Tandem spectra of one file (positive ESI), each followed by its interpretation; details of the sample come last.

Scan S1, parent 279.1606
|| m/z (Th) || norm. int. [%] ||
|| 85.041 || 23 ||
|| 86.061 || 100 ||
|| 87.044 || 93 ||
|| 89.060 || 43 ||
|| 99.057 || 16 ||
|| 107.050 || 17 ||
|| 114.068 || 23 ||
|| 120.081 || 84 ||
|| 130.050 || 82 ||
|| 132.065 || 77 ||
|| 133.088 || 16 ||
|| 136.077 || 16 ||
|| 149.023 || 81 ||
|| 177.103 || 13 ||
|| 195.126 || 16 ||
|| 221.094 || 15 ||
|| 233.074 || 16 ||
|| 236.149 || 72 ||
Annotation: Fragments with one fitting formula: 120.081 C8H10N+, 89.060 C4H9O2+, 87.044 C4H7O2+, 86.061 C4H8NO+. Possible markers: 120.081 (phenylalanine immonium), 89.060 (polyethylene glycol unit). No confident formula. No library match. Elutes at 0.9 min.

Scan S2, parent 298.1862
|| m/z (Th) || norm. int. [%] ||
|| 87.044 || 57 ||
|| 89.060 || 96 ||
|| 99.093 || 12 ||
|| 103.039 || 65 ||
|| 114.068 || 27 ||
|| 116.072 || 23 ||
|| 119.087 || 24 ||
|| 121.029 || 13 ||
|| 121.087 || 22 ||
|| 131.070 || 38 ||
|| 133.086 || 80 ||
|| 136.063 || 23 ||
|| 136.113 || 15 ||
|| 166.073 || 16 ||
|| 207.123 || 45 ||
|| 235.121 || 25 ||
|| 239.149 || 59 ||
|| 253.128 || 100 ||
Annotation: Best ion formula, uncertain: C12H28NO7+. Elutes at 0.9 min.
Peak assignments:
  m/z 253.128 C10H21O7+ loss of C2H7N
  m/z 239.149 C10H23O6+ loss of C2H5NO
  m/z 207.123 C9H19O5+ loss of C3H9NO2
  m/z 131.070 C6H11O3+ loss of C6H17NO4
  m/z 121.029 C7H5O2+ loss of C5H23NO5
  m/z 103.039 C4H7O3+ loss of C8H21NO4
  m/z 89.060 C4H9O2+
  m/z 87.044 C4H7O2+

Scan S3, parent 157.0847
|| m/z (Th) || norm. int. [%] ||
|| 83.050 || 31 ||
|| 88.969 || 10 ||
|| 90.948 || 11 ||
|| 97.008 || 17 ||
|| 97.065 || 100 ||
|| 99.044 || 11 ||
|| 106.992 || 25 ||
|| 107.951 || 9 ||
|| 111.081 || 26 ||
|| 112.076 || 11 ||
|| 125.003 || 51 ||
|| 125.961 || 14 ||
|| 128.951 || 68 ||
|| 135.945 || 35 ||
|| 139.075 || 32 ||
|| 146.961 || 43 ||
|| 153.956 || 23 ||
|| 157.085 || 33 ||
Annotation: Neutral losses: H2O to 139.075. Fragments with one fitting formula: 112.076 C6H10NO+, 111.081 C7H11O+, 99.044 C5H7O2+, 97.065 C6H9O+, 83.050 C5H7O+. No confident formula. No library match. Elutes at 0.9 min.

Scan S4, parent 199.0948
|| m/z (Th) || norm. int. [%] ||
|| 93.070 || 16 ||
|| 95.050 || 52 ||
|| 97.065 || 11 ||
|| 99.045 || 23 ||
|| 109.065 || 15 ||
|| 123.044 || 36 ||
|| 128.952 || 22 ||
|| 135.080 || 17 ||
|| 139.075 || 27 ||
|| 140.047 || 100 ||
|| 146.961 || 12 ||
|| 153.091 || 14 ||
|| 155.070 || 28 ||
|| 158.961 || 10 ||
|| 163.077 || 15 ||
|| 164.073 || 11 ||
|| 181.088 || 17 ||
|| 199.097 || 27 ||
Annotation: Neutral losses: C2H4O2 to 139.075. Fragments with one fitting formula: 109.065 C7H9O+. No confident formula. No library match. Elutes at 0.9 min.

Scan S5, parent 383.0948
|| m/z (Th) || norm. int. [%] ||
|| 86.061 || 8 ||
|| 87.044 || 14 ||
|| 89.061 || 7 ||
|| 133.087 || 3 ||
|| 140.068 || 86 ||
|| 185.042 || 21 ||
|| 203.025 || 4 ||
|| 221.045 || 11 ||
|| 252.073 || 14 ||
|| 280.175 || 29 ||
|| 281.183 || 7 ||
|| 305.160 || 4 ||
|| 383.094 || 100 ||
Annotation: Ion formula C15H20NaO10+; adduct and structure open. This scan alone may not settle the call. Elutes at 0.9 min.

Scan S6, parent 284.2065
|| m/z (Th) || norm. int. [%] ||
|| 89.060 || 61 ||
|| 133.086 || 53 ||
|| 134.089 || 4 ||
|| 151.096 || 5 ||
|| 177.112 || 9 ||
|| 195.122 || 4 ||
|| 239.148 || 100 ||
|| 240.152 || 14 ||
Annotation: [M+NH4]+ of C12H26O6; best candidate, uncertain: 3,6,9,12,15-Pentaoxaheptadecan-1-ol, CCOCCOCCOCCOCCOCCO. Class: Organooxygen compounds. Elutes at 0.9 min.
Peak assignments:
  m/z 239.148 C10H23O6+ loss of C2H7N
  m/z 195.122 C8H19O5+ loss of C4H11NO
  m/z 151.096 C6H15O4+ loss of C6H15NO2
  m/z 89.060 C4H9O2+ loss of C8H21NO4
Structure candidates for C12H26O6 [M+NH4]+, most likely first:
  3,6,9,12,15-Pentaoxaheptadecan-1-ol, CCOCCOCCOCCOCCOCCO, p=0.55
  not listed, p=0.45

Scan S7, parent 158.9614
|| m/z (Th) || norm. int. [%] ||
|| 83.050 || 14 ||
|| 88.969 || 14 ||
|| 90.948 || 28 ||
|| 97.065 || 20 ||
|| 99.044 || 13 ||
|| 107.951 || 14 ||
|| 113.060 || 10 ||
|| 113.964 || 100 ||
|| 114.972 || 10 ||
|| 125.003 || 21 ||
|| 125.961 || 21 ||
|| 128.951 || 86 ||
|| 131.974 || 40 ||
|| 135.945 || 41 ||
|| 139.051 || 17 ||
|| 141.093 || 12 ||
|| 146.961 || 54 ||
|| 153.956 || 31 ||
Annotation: Likely inorganic or metal-containing ion. Elutes at 0.9 min.

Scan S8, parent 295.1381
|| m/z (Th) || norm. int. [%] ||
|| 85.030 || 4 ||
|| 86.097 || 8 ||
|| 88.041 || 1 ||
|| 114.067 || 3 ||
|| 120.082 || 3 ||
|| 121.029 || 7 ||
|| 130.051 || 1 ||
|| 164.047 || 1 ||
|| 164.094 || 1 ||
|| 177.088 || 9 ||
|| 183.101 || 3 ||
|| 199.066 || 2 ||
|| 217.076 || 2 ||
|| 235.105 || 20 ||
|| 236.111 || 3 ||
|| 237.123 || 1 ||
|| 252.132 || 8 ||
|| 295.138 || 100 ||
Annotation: Neutral losses: HNCO to 252.132. Fragments with one fitting formula: 86.097 C5H12N+. Possible markers: 86.097 (leucine or isoleucine immonium). No confident formula. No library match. Elutes at 1.0 min.

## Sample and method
Source given for the study: environmental samples
Mass spectrometer: Q Exactive
Sample: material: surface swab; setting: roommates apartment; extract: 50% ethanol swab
Project: MS Human Habitat Group 4
Tags: Room, floor, furniture, environment
Repository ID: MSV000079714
